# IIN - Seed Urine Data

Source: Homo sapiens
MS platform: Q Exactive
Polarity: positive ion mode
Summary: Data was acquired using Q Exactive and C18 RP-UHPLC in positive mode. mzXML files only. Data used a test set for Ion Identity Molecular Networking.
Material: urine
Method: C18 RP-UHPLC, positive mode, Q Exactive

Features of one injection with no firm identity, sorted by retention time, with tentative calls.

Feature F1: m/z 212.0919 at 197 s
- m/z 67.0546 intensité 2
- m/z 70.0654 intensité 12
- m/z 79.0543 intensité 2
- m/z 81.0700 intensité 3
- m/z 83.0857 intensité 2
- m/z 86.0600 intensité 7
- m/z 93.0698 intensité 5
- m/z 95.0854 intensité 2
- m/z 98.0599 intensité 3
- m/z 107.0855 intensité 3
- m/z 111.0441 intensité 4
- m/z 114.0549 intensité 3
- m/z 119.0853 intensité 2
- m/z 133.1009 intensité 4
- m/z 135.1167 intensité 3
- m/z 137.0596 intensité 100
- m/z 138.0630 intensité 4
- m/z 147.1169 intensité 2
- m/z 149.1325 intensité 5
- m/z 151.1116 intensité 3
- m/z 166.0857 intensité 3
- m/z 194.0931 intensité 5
C10H14NO4+; most likely C10H13NO4 as [M+H]+. No structure assigned. Estimated probability 0.83.
Structure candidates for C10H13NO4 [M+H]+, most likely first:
  2-[(4-hydroxy-3-methoxyphenyl)methylamino]acetic acid, COc1cc(CNCC(=O)O)ccc1O 13%
  something else 87%
Annotated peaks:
  m/z 70.0654 C4H8N+
  m/z 86.0600 C4H8NO+
  m/z 93.0698 C7H9+
  m/z 111.0441 C6H7O2+
  m/z 137.0596 C8H9O2+ (loss of C2H5NO2)

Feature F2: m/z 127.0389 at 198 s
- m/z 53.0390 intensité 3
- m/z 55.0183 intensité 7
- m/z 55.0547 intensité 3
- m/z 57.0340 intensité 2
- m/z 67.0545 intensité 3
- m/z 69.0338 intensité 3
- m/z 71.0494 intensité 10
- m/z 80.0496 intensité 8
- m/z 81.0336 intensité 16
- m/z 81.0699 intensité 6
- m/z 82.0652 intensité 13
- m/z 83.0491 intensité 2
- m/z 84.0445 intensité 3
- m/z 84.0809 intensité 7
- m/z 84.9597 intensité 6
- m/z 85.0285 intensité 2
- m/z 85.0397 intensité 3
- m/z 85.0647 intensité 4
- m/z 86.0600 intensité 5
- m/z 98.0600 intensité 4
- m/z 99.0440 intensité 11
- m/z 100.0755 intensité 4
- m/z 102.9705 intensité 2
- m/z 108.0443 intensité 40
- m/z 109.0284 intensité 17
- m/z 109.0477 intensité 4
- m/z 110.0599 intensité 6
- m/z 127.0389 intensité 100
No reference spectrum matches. No confident formula. Precursor loses H2O to 109.0284, CO to 99.0440, CH2O2 to 81.0336. Small ions: 109.0284 C6H5O2+, 99.0440 C5H7O2+, 85.0397 C3H5N2O+, 81.0336 C5H5O+, 71.0494 C4H7O+, 69.0338 C4H5O+, 67.0545 C5H7+, 57.0340 C3H5O+, 55.0547 C4H7+, 55.0183 C3H3O+, 53.0390 C4H5+.

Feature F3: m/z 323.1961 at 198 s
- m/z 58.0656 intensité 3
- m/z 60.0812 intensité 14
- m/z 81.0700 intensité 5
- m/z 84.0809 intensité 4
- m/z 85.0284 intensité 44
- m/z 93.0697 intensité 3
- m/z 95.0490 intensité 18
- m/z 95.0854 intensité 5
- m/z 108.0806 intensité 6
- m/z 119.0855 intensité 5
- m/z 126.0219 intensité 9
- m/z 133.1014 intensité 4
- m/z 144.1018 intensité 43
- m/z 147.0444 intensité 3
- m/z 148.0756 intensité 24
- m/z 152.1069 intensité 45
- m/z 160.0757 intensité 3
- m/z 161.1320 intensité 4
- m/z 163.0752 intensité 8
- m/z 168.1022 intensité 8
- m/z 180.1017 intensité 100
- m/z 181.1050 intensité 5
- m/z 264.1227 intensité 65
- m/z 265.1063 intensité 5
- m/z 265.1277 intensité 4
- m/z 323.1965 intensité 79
C17H27N2O4+; most likely C17H26N2O4 as [M+H]+. No structure assigned. Estimated probability 0.79.
Structure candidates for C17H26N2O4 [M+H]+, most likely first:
  CCCCc1ccc(C(=O)OC(CC(=O)[O-])C[N+](C)(C)C)nc1 (in silico) 17%
  something else 83%
Annotated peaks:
  m/z 60.0812 C3H10N+
  m/z 81.0700 C6H9+
  m/z 85.0284 C4H5O2+
  m/z 95.0490 C6H7O+
  m/z 95.0854 C7H11+
  m/z 108.0806 C7H10N+
  m/z 119.0855 C9H11+
  m/z 144.1018 C7H14NO2+
  m/z 148.0756 C9H10NO+
  m/z 152.1069 C9H14NO+
  m/z 163.0752 C10H11O2+
  m/z 168.1022 C9H14NO2+
  m/z 180.1017 C10H14NO2+
  m/z 264.1227 C14H18NO4+ (loss of C3H9N)
  m/z 323.1965 precursor

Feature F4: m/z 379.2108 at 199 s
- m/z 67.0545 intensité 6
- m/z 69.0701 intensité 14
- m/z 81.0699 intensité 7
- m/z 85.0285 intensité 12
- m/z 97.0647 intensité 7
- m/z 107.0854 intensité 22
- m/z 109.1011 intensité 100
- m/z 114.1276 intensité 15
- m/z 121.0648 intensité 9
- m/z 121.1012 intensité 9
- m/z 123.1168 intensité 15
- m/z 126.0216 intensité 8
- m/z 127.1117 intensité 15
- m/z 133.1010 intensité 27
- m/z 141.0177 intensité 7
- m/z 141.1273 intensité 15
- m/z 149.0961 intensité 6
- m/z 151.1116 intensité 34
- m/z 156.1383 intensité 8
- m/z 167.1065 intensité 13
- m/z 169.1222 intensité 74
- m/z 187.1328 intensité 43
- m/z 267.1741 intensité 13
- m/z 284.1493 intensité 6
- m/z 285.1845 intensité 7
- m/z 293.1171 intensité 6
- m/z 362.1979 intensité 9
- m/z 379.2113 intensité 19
C21H31O6+; most likely C21H30O6 as [M+H]+. No structure assigned. Estimated probability 0.74.
Annotated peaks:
  m/z 67.0545 C5H7+
  m/z 69.0701 C5H9+
  m/z 81.0699 C6H9+
  m/z 85.0285 C4H5O2+
  m/z 97.0647 C6H9O+
  m/z 107.0854 C8H11+
  m/z 109.1011 C8H13+
  m/z 121.0648 C8H9O+
  m/z 121.1012 C9H13+
  m/z 123.1168 C9H15+
  m/z 127.1117 C8H15O+
  m/z 133.1010 C10H13+
  m/z 141.0177 C6H5O4+
  m/z 141.1273 C9H17O+
  m/z 149.0961 C10H13O+
  m/z 151.1116 C10H15O+
  m/z 167.1065 C10H15O2+
  m/z 169.1222 C10H17O2+
  m/z 187.1328 C10H19O3+
  m/z 267.1741 C19H23O+
  m/z 285.1845 C19H25O2+ (loss of C2H6O4)
  m/z 379.2113 precursor

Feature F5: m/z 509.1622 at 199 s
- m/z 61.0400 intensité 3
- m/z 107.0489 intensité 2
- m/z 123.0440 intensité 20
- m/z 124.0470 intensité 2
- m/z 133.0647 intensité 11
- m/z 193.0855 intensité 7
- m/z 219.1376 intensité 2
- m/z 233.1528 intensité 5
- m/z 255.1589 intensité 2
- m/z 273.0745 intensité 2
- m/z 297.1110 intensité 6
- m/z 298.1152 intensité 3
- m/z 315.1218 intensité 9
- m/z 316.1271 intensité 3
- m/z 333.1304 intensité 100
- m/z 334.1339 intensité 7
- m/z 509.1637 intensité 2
C22H30NaO12+; most likely C22H30O12 as [M+Na]+. No structure assigned. This ion alone may not settle the call. Estimated probability 0.84.
Annotated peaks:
  m/z 123.0440 C7H7O2+
  m/z 133.0647 C9H9O+
  m/z 193.0855 C11H13O3+
  m/z 233.1528 C15H21O2+
  m/z 297.1110 C16H18NaO4+
  m/z 315.1218 C18H19O5+
  m/z 333.1304 C16H22NaO6+
  m/z 509.1637 precursor

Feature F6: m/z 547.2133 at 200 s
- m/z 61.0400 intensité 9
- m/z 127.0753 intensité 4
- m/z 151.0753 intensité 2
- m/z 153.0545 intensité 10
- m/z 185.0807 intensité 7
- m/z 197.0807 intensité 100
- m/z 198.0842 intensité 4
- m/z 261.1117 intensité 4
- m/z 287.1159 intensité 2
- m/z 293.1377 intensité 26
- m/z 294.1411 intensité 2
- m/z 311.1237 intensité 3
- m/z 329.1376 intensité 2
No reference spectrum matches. Ranked ion formulas (unconfirmed): C23H35N2O13+ 0.31. Small ions: 153.0545 C8H9O3+.

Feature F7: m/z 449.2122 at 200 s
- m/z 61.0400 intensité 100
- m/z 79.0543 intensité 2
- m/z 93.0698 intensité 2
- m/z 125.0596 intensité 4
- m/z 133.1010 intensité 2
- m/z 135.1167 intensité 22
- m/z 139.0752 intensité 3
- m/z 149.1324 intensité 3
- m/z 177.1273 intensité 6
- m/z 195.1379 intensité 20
Ion formula probably C19H33N2O10+. This ion alone may not settle the call. Estimated probability 0.77.
Annotated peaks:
  m/z 135.1167 C10H15+
  m/z 177.1273 C12H17O+
  m/z 195.1379 C12H19O2+

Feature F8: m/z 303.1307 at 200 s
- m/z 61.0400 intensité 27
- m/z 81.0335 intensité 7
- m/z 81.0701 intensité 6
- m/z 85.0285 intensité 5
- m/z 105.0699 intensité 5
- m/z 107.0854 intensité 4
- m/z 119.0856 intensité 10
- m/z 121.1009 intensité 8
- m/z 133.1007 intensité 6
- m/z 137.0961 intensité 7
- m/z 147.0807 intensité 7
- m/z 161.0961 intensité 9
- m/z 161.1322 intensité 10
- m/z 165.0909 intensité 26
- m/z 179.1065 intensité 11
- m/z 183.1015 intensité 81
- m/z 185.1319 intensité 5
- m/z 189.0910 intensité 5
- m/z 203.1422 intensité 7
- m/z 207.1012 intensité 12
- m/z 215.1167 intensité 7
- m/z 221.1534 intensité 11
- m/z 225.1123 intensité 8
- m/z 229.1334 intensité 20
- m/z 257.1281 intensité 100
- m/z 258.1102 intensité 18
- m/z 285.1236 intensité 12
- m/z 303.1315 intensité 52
Ion formula probably C14H20N2NaO4+. This ion alone may not settle the call. Estimated probability 0.75.
Annotated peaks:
  m/z 81.0335 C5H5O+
  m/z 81.0701 C6H9+
  m/z 85.0285 C4H5O2+
  m/z 105.0699 C8H9+
  m/z 107.0854 C8H11+
  m/z 119.0856 C9H11+
  m/z 121.1009 C9H13+
  m/z 133.1007 C10H13+
  m/z 137.0961 C9H13O+
  m/z 147.0807 C10H11O+
  m/z 161.0961 C11H13O+
  m/z 161.1322 C12H17+
  m/z 165.0909 C10H13O2+
  m/z 179.1065 C11H15O2+
  m/z 183.1015 C10H15O3+
  m/z 189.0910 C12H13O2+
  m/z 207.1012 C12H15O3+ (loss of C2H5N2NaO)
  m/z 225.1123 C12H17O4+ (loss of C2H3N2Na)
  m/z 229.1334 C14H17N2O+ (loss of H3NaO3)
  m/z 258.1102 C13H17NNaO3+ (loss of CH3NO)
  m/z 303.1315 precursor

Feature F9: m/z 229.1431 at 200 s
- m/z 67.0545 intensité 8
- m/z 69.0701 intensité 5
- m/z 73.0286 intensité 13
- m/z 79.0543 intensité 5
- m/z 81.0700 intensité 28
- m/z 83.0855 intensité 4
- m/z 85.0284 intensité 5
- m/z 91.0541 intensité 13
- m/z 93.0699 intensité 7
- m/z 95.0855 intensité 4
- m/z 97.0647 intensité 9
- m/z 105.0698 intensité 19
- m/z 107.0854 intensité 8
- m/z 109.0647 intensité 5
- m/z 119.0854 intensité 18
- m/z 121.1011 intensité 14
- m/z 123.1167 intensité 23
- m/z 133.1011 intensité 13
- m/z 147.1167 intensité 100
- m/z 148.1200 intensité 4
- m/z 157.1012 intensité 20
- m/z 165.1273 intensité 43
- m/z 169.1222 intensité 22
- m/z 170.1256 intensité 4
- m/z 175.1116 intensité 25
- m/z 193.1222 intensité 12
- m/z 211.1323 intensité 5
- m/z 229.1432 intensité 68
Probably FA 12:2;O2, C12H20O4, as [M+H]+. Estimated probability 0.75.
Annotated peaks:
  m/z 67.0545 C5H7+
  m/z 69.0701 C5H9+
  m/z 73.0286 C3H5O2+
  m/z 79.0543 C6H7+
  m/z 81.0700 C6H9+
  m/z 85.0284 C4H5O2+
  m/z 91.0541 C7H7+
  m/z 93.0699 C7H9+
  m/z 95.0855 C7H11+
  m/z 97.0647 C6H9O+
  m/z 105.0698 C8H9+
  m/z 107.0854 C8H11+
  m/z 109.0647 C7H9O+
  m/z 119.0854 C9H11+
  m/z 121.1011 C9H13+
  m/z 123.1167 C9H15+
  m/z 133.1011 C10H13+ (loss of C2H8O4)
  m/z 147.1167 C11H15+ (loss of CH6O4)
  m/z 157.1012 C12H13+ (loss of H8O4)
  m/z 165.1273 C11H17O+ (loss of CH2O2 + H2O)
  m/z 169.1222 C10H17O2+ (loss of C2H4O2)
  m/z 175.1116 C12H15O+ (loss of 3 H2O)
  m/z 193.1222 C12H17O2+ (loss of 2 H2O)
  m/z 211.1323 C12H19O3+ (loss of H2O)
  m/z 229.1432 precursor

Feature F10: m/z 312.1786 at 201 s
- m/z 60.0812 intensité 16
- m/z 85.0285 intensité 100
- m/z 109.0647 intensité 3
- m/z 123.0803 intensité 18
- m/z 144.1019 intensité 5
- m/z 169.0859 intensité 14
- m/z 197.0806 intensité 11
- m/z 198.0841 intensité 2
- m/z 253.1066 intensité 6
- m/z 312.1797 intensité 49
Ion formula probably C16H26NO5+. Estimated probability 0.74.
Annotated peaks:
  m/z 60.0812 C3H10N+
  m/z 85.0285 C4H5O2+
  m/z 123.0803 C8H11O+
  m/z 144.1019 C7H14NO2+
  m/z 169.0859 C9H13O3+
  m/z 197.0806 C10H13O4+
  m/z 253.1066 C13H17O5+ (loss of C3H9N)
  m/z 312.1797 precursor

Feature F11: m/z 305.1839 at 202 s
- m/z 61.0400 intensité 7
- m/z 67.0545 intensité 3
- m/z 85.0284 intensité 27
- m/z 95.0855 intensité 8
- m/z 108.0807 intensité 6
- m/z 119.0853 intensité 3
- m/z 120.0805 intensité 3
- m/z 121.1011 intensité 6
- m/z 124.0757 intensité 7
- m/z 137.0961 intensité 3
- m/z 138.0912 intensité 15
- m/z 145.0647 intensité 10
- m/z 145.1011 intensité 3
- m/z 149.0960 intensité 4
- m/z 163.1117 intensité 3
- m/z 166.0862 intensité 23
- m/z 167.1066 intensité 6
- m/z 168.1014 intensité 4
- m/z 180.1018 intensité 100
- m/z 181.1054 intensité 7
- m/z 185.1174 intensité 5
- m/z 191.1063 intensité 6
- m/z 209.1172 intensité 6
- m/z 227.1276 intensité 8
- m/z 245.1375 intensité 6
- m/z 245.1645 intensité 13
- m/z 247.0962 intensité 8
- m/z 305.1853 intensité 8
Ion formula probably C17H25N2O3+. This scan alone may not settle the call. Estimated probability 0.84.
Annotated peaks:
  m/z 85.0284 C4H5O2+
  m/z 95.0855 C7H11+
  m/z 108.0807 C7H10N+
  m/z 121.1011 C9H13+
  m/z 124.0757 C7H10NO+
  m/z 138.0912 C8H12NO+
  m/z 145.0647 C10H9O+
  m/z 149.0960 C10H13O+
  m/z 166.0862 C9H12NO2+
  m/z 167.1066 C10H15O2+
  m/z 180.1018 C10H14NO2+
  m/z 185.1174 C10H17O3+
  m/z 191.1063 C12H15O2+
  m/z 209.1172 C12H17O3+ (loss of C5H8N2)
  m/z 245.1645 C15H21N2O+ (loss of C2H4O2)
  m/z 305.1853 precursor

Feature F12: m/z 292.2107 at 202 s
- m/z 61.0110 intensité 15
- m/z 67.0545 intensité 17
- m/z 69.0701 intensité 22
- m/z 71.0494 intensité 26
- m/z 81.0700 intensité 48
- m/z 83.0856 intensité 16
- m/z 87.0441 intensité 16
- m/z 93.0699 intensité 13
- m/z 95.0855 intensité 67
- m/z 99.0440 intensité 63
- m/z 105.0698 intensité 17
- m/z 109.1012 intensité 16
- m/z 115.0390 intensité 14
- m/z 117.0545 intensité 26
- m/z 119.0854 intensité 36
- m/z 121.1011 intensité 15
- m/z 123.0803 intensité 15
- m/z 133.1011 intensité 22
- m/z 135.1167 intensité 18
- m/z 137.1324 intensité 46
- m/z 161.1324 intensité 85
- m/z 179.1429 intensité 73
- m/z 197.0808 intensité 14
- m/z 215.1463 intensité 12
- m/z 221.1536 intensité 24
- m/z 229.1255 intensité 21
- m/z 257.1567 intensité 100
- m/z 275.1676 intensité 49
Composition C14H30NO5+; not identified further. This scan alone may not settle the call. Estimated probability 0.91.
Annotated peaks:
  m/z 67.0545 C5H7+
  m/z 69.0701 C5H9+
  m/z 71.0494 C4H7O+
  m/z 81.0700 C6H9+
  m/z 83.0856 C6H11+
  m/z 87.0441 C4H7O2+
  m/z 93.0699 C7H9+
  m/z 95.0855 C7H11+
  m/z 99.0440 C5H7O2+
  m/z 105.0698 C8H9+
  m/z 109.1012 C8H13+
  m/z 115.0390 C5H7O3+
  m/z 117.0545 C5H9O3+
  m/z 119.0854 C9H11+
  m/z 121.1011 C9H13+
  m/z 123.0803 C8H11O+
  m/z 133.1011 C10H13+
  m/z 135.1167 C10H15+
  m/z 137.1324 C10H17+
  m/z 161.1324 C12H17+
  m/z 179.1429 C12H19O+
  m/z 221.1536 C14H21O2+ (loss of H9NO3)

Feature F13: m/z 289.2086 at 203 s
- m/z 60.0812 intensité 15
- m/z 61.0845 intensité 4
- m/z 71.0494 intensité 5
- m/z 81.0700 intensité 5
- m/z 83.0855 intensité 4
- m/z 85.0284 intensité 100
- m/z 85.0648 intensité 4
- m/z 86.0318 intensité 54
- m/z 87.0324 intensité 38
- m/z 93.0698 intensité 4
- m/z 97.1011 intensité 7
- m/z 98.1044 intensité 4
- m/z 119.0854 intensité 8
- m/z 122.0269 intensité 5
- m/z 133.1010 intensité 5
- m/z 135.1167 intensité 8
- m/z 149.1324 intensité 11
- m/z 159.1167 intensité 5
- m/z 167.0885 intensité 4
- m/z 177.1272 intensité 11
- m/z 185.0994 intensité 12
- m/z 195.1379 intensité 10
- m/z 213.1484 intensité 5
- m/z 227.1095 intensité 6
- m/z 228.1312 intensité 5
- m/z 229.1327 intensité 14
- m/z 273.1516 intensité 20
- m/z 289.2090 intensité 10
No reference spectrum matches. No confident formula. Small ions: 85.0284 C4H5O2+, 60.0812 C3H10N+. Possible markers: 85.0284 (the acylcarnitine marker).

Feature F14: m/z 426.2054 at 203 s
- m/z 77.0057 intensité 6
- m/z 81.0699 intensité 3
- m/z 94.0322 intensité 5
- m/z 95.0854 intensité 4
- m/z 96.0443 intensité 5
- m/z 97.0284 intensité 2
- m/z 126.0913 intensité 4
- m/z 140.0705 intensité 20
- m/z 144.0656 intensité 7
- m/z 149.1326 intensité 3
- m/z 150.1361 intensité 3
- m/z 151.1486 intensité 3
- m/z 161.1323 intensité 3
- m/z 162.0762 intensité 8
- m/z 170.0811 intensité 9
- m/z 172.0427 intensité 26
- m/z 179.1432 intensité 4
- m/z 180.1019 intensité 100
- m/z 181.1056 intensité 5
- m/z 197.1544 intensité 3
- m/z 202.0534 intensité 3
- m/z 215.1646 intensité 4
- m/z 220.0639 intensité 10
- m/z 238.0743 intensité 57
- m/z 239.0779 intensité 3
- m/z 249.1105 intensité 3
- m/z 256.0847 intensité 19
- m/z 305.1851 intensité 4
Ion formula probably C20H32N3O5S+. Estimated probability 0.60.
Annotated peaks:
  m/z 77.0057 C2H5OS+
  m/z 94.0322 C2H8NOS+
  m/z 96.0443 C5H6NO+
  m/z 140.0705 C7H10NO2+
  m/z 144.0656 C6H10NO3+
  m/z 162.0762 C6H12NO4+
  m/z 170.0811 C8H12NO3+
  m/z 172.0427 C7H10NO2S+
  m/z 180.1019 C10H14NO2+
  m/z 220.0639 C8H14NO4S+
  m/z 238.0743 C8H16NO5S+
  m/z 305.1851 C17H25N2O3+

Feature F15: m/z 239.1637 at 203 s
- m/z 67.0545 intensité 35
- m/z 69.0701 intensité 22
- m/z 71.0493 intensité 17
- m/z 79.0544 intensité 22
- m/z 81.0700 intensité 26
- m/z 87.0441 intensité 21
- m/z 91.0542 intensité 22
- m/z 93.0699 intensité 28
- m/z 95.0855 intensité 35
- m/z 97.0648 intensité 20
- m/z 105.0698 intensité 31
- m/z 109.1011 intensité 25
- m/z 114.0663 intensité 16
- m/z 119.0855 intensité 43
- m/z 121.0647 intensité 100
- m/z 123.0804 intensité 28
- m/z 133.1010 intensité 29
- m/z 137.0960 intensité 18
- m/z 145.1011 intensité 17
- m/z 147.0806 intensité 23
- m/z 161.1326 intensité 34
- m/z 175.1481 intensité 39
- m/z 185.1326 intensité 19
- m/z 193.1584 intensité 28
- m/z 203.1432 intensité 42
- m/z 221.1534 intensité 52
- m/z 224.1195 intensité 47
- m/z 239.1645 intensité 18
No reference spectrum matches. No confident formula. Precursor loses H2O to 221.1534, 2 H2O to 203.1432, CH2O2 to 193.1584, CH2O2 + H2O to 175.1481. Small ions: 161.1326 C12H17+, 137.0960 C9H13O+, 133.1010 C10H13+, 123.0804 C8H11O+, 121.0647 C8H9O+, 119.0855 C9H11+, 109.1011 C8H13+, 105.0698 C8H9+, 97.0648 C6H9O+, 95.0855 C7H11+, 93.0699 C7H9+, 91.0542 C7H7+, 87.0441 C4H7O2+, 81.0700 C6H9+, 79.0544 C6H7+, 71.0493 C4H7O+, 69.0701 C5H9+, 67.0545 C5H7+. Possible markers: 91.0542 (benzyl or tropylium).
